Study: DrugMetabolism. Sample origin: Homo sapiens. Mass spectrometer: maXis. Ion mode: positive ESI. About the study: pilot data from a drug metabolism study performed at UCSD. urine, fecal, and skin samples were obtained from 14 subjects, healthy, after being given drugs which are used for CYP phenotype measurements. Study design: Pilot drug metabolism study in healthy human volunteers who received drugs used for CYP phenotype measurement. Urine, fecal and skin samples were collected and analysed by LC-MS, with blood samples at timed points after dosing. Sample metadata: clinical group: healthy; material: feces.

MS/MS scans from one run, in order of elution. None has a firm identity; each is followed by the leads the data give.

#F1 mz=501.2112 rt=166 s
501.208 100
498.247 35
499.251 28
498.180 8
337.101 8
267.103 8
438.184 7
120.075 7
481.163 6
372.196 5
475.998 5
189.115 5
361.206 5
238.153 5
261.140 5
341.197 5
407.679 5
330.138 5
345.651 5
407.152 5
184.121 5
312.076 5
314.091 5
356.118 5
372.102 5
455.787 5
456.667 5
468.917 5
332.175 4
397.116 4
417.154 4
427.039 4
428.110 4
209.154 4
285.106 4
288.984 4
Tentative composition C25H34NaO9+. This ion alone may not settle the call.

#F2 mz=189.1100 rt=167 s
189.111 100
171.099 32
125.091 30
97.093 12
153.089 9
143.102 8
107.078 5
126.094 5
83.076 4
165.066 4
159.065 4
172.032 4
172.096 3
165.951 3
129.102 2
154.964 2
Tentatively Azelaic acid, O=C(O)CCCCCCCC(=O)O (C9H16O4, [M+H]+).

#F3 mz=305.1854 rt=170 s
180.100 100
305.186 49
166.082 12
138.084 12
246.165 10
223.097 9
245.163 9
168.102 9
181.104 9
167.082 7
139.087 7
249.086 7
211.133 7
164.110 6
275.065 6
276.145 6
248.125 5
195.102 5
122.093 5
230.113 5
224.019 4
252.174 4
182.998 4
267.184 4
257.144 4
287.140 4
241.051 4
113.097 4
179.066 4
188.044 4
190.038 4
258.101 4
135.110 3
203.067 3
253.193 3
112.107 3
Ion formula C17H25N2O3+; adduct and structure open. This scan alone may not settle the call. Estimated probability 0.96.
Assigned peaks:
  139.087 C7H11N2O+
  167.082 C8H11N2O2+
  168.102 C9H14NO2+
  180.100 C10H14NO2+
  195.102 C11H15O3+
  211.133 C12H19O3+ (loss of C5H6N2)
  245.163 C15H21N2O+ (loss of C2H4O2)
  248.125 C14H18NO3+ (loss of C3H7N)
  305.186 C17H25N2O3+ precursor

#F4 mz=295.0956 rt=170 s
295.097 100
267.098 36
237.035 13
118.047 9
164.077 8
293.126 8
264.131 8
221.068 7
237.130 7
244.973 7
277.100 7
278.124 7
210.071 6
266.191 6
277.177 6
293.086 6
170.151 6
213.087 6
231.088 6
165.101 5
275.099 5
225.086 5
Ion formula C18H15O4+; adduct and structure open. This scan alone may not settle the call.

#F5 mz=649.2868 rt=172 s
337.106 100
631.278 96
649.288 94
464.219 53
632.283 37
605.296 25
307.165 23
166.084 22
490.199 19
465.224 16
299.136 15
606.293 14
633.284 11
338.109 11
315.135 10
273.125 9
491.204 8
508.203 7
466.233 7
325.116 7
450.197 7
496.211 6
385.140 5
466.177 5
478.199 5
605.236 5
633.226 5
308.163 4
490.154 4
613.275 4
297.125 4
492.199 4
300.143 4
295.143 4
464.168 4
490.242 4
Ranked ion formulas (unconfirmed): C39H41N2O7+, score 0.41; C34H41N4O9+, score 0.19. Losses from the precursor: H2O to 631.278, CO2 to 605.296.

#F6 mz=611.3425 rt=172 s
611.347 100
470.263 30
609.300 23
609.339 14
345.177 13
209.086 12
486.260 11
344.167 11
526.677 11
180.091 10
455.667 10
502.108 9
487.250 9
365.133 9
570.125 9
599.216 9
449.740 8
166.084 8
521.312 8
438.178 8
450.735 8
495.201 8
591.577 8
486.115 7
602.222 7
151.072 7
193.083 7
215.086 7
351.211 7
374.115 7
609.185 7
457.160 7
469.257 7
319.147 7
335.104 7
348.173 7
Likely formula C33H46N4O7 ([M+H]+, ion C33H47N4O7+). Likely class: Tetrapyrroles and derivatives. This scan alone may not settle the call. Estimated probability 0.82.
Assigned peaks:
  151.072 C4H11N2O4+
  209.086 C5H13N4O5+
  344.167 C16H26NO7+
  351.211 C15H31N2O7+
  469.257 C28H37O6+
  521.312 C30H41N4O4+ (loss of C3H6O3)
  611.347 C33H47N4O7+ precursor
Structure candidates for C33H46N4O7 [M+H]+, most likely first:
  0.05 CCC1C(C=C2NC(Cc3[nH]c(CC4NC(=O)C(C(C)O)=C4C)c(C)c3CCC(=O)O)=C(CCC(=O)O)C2C)NC(=O)C1C
  0.05 CC=C1C(O)NC(Cc2[nH]c(C=c3[nH]c(=C(O)C4NC(=O)C(C)C4CC)c(C)c3CCC(=O)O)c(CCC(=O)O)c2C)C1C
  0.90 none of these

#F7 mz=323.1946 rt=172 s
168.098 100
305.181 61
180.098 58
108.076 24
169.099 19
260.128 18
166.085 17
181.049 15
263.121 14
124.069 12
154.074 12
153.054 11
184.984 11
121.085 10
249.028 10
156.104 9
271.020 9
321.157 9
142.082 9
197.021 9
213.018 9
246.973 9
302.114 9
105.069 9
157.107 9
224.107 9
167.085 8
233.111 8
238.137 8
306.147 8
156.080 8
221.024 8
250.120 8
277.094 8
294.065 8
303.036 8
Tentative composition C17H27N2O4+. The call may need more than this one scan. Much of the strong signal is not assigned to this ion.

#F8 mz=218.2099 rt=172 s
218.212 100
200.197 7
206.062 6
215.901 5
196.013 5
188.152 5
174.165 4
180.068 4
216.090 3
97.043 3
Ion formula C12H28NO2+; adduct and structure open. This scan alone may not settle the call.

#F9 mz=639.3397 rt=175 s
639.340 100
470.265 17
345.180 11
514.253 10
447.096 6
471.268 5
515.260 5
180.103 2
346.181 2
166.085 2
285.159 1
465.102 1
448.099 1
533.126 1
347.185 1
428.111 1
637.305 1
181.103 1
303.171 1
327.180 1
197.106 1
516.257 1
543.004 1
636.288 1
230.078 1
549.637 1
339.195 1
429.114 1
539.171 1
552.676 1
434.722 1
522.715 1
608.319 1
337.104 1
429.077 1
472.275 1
Tentative composition C34H47N4O8+. Estimated probability 0.66.
Assigned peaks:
  166.085 C9H12NO2+
  180.103 C10H14NO2+
  197.106 C13H13N2+
  285.159 C17H21N2O2+
  339.195 C22H27O3+
  428.111 C20H18N3O8+
  515.260 C29H39O8+
  639.340 C34H47N4O8+ precursor

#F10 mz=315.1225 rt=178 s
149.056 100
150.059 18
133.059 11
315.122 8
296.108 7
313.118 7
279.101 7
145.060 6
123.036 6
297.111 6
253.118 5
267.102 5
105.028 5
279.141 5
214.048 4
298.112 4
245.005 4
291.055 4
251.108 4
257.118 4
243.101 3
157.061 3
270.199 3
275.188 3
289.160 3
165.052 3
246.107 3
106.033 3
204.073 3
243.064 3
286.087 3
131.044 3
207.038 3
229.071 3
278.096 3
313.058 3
Tentative composition C18H19O5+. Much of the strong signal is not assigned to this ion.

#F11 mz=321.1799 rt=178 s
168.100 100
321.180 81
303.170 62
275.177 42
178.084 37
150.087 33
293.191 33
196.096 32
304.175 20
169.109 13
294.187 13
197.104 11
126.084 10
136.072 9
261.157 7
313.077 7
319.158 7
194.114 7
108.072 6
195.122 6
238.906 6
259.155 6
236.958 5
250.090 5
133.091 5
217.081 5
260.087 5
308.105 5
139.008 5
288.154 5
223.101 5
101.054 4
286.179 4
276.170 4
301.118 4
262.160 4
Likely formula C17H24N2O4 ([M+H]+, ion C17H25N2O4+). This scan alone may not settle the call. Estimated probability 0.90.
Assigned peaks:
  168.100 C9H14NO2+
  178.084 C10H12NO2+
  196.096 C10H14NO3+
  261.157 C15H21N2O2+ (loss of C2H4O2)
  275.177 C16H23N2O2+ (loss of CH2O2)
  303.170 C17H23N2O3+ (loss of H2O)
  321.180 C17H25N2O4+ precursor

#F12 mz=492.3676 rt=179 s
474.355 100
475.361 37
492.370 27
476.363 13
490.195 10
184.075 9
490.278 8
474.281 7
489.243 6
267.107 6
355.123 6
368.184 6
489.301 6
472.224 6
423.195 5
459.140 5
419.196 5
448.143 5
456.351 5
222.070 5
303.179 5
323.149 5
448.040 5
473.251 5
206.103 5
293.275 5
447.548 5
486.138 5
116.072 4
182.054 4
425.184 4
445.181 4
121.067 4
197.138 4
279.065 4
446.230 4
Likely formula C29H49NO5 ([M+H]+, ion C29H50NO5+). Likely class: Steroids and steroid derivatives. This scan alone may not settle the call. Estimated probability 0.85.
Assigned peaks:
  184.075 C12H10NO+
  206.103 C8H16NO5+
  474.355 C29H48NO4+ (loss of H2O)
  492.370 C29H50NO5+ precursor

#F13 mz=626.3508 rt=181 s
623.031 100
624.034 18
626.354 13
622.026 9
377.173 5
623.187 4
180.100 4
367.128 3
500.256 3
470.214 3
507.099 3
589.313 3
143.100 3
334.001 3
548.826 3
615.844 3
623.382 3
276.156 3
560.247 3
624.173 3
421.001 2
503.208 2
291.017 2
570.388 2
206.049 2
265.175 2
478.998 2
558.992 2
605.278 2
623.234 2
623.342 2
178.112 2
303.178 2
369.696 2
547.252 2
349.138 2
Tentative composition C32H52NO11+. This scan alone may not settle the call. Much of the strong signal is not assigned to this ion.

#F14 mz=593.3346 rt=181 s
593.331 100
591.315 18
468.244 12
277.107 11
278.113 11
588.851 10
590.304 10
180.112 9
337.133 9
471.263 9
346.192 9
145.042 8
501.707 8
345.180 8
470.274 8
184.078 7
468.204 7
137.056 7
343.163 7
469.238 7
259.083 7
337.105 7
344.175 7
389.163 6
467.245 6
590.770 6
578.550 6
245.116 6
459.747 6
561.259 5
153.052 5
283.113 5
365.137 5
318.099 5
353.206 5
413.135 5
Likely formula C33H44N4O6 ([M+H]+, ion C33H45N4O6+). This scan alone may not settle the call. Estimated probability 0.79.
Assigned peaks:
  137.056 C3H9N2O4+
  180.112 C9H14N3O+
  245.116 C15H17O3+
  278.113 C13H16N3O4+
  318.099 C22H12N3+
  337.105 C20H17O5+
  344.175 C22H22N3O+
  346.192 C22H24N3O+
  365.137 C22H21O5+
  468.244 C26H34N3O5+
  471.263 C30H35N2O3+
  593.331 C33H45N4O6+ precursor
Structure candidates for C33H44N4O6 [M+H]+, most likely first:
  0.33 Urobilinogen, CCC1=C(C)C(Cc2[nH]c(Cc3[nH]c(CC4NC(=O)C(C)=C4CC)c(C)c3CCC(=O)O)c(CCC(=O)O)c2C)NC1=O
  0.67 none of these

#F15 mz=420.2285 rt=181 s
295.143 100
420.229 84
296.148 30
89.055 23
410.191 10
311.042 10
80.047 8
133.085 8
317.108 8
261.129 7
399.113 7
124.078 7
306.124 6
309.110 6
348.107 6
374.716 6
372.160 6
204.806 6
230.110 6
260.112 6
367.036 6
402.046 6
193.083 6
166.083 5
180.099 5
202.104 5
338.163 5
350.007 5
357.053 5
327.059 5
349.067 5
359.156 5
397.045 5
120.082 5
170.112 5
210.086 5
Tentative composition C25H30N3O3+. Estimated probability 0.66.
Assigned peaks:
  120.082 C8H10N+
  210.086 C9H12N3O3+
  295.143 C18H19N2O2+
  338.163 C23H20N3+ (loss of C2H10O3)
  420.229 C25H30N3O3+ precursor
